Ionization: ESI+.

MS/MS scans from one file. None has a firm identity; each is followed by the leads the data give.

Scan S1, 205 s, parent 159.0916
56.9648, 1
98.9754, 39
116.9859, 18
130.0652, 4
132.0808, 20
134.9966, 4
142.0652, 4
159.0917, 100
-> Tentative composition C10H11N2+.

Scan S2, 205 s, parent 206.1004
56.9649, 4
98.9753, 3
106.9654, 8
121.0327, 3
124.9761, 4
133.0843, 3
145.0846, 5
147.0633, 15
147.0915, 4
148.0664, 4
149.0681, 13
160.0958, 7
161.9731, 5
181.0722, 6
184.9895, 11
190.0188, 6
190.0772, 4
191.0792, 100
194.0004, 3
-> Ion formula C11H13N2O2+; adduct and structure open. The selected precursor is its M+1 isotope peak.

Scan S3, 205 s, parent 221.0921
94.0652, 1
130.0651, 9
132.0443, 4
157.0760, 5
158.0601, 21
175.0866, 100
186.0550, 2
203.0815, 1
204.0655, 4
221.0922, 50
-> Tentatively Oxindolylalanine, NC(CC1C(=O)Nc2ccccc21)C(=O)O (C11H12N2O3, [M+H]+).
Annotated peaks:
- 130.0651 = C9H8N+ (loss of C2H5NO3)
- 157.0760 = C10H9N2+ (loss of CH2O2 + H2O)
- 158.0601 = C10H8NO+ (loss of CH5NO2)
- 175.0866 = C10H11N2O+ (loss of CH2O2)
- 221.0922 = precursor
Possible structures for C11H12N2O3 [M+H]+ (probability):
- 64% Oxindolylalanine, NC(CC1C(=O)Nc2ccccc21)C(=O)O
- 4% O=C(O)C1CC2c3ccccc3NOC2N1
- 4% 2-(3-amino-2-oxo-3,4-dihydro-1H-quinolin-4-yl)acetic acid, NC1C(=O)Nc2ccccc2C1CC(=O)O
- 3% O=C(O)C1CC2(O)c3ccccc3NC2N1
- 25% something else

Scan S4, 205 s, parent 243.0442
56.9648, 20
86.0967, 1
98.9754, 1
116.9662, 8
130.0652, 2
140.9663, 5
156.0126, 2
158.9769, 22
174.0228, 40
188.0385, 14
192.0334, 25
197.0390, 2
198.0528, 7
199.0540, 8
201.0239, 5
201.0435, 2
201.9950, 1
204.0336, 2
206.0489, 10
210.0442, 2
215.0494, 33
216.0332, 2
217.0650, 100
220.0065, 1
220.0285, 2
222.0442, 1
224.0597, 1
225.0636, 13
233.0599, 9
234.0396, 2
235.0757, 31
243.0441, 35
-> Reads as calcium adduct ion (CaC11H11N2O2+).

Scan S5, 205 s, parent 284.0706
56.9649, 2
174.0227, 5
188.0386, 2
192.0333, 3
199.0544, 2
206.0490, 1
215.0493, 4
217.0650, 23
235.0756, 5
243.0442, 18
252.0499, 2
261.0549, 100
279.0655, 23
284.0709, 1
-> Likely metal adduct ion.

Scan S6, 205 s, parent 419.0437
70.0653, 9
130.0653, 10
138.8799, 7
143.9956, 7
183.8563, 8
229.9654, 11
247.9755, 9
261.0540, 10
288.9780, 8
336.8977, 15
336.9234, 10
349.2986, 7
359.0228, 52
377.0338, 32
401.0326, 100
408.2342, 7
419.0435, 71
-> Precursor loses H2O to 401.0326, C2H2O to 377.0338, C2H4O2 to 359.0228. Low-mass fragments fit 130.0653 C9H8N+, 70.0653 C4H8N+.

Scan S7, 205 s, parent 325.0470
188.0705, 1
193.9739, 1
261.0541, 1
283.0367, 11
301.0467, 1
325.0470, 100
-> Precursor loses C2H2O to 283.0367. Formula candidates: C19H10NaO4+ (77% of fragment height).

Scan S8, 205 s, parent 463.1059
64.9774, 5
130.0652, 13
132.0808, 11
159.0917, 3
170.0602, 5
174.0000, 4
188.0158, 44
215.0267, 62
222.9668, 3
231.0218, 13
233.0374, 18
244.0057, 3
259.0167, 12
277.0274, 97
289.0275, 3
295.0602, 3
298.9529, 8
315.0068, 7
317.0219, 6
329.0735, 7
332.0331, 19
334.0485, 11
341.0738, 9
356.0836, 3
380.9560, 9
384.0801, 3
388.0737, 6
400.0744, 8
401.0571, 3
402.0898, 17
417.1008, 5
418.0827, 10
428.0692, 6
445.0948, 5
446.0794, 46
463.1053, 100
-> Precursor loses NH3 to 446.0794. Low-mass fragments fit 132.0808 C9H10N+, 130.0652 C9H8N+.

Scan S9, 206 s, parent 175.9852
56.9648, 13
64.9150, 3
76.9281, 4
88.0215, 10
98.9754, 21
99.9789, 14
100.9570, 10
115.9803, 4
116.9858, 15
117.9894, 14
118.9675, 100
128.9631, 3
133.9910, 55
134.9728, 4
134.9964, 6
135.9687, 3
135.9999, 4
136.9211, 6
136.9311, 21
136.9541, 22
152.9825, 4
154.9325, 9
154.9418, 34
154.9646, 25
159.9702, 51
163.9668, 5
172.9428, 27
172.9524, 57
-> Likely inorganic or metal-containing ion.

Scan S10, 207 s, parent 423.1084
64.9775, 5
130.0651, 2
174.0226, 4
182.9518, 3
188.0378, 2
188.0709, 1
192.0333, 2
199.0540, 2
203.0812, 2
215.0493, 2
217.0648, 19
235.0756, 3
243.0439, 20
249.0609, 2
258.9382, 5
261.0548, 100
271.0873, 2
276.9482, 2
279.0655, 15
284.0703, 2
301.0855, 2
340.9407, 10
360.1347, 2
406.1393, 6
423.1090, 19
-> Formula candidates: C24H15N4O4+ (65% of fragment height).

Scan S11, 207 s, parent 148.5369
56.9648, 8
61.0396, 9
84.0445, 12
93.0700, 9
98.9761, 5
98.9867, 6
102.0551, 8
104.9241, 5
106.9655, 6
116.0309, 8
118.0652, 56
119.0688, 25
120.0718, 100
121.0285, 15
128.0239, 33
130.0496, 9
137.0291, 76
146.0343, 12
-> Not annotated.

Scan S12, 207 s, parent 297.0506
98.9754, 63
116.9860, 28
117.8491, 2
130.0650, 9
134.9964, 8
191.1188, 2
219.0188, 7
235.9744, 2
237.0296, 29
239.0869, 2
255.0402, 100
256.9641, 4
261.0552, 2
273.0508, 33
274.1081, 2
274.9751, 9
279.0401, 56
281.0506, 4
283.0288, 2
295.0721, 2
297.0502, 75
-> Precursor loses H2O to 279.0401, C2H2O to 255.0402, C2H4O2 to 237.0296.

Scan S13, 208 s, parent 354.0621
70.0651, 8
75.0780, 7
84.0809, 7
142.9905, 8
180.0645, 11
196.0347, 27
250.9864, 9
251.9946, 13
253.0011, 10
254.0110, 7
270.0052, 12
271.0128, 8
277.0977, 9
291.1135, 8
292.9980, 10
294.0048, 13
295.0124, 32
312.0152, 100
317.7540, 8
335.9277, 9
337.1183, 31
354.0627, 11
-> Precursor loses C3H6 to 312.0152. Low-mass fragments fit 84.0809 C5H10N+, 70.0651 C4H8N+.

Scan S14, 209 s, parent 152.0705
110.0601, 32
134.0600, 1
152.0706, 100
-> [M+H]+ of C8H9NO2, probably Acetaminophen, CC(=O)Nc1ccc(O)cc1.
Annotated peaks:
- 110.0601 = C6H8NO+ (loss of C2H2O)
- 152.0706 = precursor
Possible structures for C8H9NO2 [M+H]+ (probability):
- 74% Acetaminophen, CC(=O)Nc1ccc(O)cc1
- 26% something else

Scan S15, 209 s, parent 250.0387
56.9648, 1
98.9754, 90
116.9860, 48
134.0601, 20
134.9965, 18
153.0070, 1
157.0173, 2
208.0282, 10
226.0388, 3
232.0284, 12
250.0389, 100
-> Precursor loses H2O to 232.0284, C2H2O to 208.0282.

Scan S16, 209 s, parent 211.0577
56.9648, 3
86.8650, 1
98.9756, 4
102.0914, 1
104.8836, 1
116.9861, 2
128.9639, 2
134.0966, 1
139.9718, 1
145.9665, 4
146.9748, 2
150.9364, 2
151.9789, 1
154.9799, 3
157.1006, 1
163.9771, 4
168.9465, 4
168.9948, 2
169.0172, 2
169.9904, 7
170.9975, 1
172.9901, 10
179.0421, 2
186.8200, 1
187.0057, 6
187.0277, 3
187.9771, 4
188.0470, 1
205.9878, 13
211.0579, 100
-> Unassigned.
